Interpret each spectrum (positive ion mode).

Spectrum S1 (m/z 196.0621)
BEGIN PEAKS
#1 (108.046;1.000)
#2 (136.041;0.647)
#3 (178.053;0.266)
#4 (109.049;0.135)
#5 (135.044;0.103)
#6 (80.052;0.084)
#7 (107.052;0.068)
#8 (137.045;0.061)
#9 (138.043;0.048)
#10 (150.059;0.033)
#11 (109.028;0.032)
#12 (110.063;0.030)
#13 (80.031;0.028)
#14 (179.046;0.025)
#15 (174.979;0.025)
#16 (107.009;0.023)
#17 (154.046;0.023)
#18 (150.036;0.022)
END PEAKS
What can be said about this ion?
Tentative composition C9H10NO4+. This scan alone may not settle the call. Retention 0.7 min.

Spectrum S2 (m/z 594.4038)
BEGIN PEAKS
#1 (576.389;1.000) C33H54NO7+
#2 (577.394;0.383)
#3 (112.075;0.115) C6H10NO+
#4 (574.376;0.104)
#5 (578.392;0.076)
#6 (255.210;0.036)
#7 (113.080;0.025)
#8 (121.103;0.021)
#9 (253.194;0.019)
#10 (100.076;0.018)
#11 (575.402;0.016)
#12 (159.114;0.016)
#13 (577.280;0.016)
#14 (157.100;0.015)
#15 (271.204;0.015)
#16 (435.282;0.015)
#17 (140.110;0.013)
#18 (579.416;0.013)
END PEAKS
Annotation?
Tentative composition C33H56NO8+. Likely class: Steroids and steroid derivatives. Confidence 0.77. Retention 1.7 min.

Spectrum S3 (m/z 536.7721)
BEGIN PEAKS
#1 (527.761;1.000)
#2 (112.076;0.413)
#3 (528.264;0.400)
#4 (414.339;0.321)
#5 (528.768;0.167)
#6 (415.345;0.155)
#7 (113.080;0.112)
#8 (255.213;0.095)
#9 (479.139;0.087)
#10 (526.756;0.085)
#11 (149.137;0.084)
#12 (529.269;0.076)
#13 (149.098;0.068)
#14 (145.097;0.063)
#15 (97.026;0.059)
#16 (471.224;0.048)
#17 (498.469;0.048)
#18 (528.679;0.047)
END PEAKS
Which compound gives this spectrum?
By mass alone: 145.097 C6H13N2O2+, 112.076 C6H10NO+. Formula: undetermined. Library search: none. Retention 1.7 min.

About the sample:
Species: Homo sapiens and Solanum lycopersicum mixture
Acquired on: maXis
Preparation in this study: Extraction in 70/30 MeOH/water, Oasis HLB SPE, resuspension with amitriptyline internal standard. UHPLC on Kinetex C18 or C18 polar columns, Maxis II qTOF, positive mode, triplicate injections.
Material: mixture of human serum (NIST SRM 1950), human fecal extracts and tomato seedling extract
Serum percent: 0
Extract: 70/30 methanol/water, SPE Oasis HLB
Dataset: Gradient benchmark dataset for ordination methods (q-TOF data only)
Keywords: Non targeted LC-MS/MS, metabolomics, Benchmarking dataset, Gradient benchmarking dataset, Pyramid benchmarking dataset
